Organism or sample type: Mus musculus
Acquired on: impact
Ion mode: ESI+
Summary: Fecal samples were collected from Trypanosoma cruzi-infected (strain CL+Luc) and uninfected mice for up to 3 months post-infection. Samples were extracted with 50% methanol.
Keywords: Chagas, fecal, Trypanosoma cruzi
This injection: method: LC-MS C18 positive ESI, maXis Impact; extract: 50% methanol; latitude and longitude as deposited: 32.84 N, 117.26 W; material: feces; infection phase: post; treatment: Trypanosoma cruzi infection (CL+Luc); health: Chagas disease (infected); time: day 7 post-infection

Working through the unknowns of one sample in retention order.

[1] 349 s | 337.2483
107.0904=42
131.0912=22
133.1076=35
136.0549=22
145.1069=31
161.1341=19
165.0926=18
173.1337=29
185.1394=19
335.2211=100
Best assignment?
Fragments with one fitting formula: 173.1337 C13H17+, 161.1341 C12H17+.

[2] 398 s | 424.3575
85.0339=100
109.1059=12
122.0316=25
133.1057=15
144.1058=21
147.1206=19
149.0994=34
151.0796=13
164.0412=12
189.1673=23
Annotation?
Tentative composition C29H46NO+. This ion alone may not settle the call. Much of the strong signal is not assigned to this ion.

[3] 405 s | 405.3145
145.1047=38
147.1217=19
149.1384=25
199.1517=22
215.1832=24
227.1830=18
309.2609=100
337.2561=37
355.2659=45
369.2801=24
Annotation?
Tentative composition C27H42NaO+. This ion alone may not settle the call. Much of the strong signal is not assigned to this ion.

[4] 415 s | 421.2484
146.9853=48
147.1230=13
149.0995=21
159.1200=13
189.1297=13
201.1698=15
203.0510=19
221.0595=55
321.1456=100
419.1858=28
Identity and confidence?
Unassigned.

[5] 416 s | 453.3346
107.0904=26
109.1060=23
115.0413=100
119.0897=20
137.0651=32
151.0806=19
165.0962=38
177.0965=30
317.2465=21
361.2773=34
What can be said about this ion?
Tentative composition C25H45N2O5+.

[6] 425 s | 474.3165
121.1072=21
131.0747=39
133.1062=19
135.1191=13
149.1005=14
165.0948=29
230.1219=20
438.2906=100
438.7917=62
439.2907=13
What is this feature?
Fragments with one fitting formula: 135.1191 C10H15+.

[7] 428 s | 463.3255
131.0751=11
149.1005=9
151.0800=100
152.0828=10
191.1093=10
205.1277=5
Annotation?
Tentative formulas, best first: C28H47O3S+ (score 0.16, explains 65%).

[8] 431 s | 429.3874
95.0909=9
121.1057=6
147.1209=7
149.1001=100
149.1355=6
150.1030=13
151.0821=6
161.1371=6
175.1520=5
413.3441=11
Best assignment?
Tentative formulas, best first: C25H53N2OS+ (score 0.10, explains 40%).

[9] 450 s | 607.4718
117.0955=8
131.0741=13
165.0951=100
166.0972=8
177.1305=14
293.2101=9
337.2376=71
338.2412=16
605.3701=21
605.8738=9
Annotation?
Tentative composition C38H64NaO4+. This ion alone may not settle the call.

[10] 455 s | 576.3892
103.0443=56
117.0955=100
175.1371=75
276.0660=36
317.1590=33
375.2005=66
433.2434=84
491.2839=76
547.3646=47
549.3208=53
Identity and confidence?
No confident match or formula.

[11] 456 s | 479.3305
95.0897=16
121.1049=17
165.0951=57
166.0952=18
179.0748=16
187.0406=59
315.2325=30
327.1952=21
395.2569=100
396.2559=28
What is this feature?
Tentative composition C30H48KO2+. This ion alone may not settle the call.

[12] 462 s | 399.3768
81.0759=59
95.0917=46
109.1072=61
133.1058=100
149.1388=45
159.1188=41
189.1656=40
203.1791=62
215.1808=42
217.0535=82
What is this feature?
Tentative composition C27H47N2+. This scan alone may not settle the call.

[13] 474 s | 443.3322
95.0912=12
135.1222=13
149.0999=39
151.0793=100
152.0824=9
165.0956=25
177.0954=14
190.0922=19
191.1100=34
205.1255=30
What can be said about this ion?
Tentative formulas, best first: C24H47N2O3S+ (score 0.27, explains 69%).

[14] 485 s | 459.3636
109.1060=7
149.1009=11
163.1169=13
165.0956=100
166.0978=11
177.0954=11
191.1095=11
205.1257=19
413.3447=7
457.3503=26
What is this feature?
Tentative formulas, best first: C25H51N2O3S+ (score 0.24, explains 71%).

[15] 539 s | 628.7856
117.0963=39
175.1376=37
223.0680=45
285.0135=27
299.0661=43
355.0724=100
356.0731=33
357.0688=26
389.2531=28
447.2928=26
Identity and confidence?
Likely siloxane background ion. This scan alone may not settle the call.

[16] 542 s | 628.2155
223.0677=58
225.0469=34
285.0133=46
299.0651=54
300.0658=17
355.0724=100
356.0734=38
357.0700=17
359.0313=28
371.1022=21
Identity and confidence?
Likely siloxane background ion.

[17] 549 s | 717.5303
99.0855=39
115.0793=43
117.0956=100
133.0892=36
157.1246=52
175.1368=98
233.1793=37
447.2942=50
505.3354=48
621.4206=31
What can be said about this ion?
Fragments with one fitting formula: 157.1246 C9H17O2+.

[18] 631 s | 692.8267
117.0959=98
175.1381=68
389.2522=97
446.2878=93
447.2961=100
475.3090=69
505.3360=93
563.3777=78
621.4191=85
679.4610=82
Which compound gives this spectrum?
Likely inorganic or metal-containing ion. This scan alone may not settle the call.

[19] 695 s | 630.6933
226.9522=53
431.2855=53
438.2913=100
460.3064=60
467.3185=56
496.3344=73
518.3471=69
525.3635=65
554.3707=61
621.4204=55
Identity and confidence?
Likely inorganic or metal-containing ion. This scan alone may not settle the call.
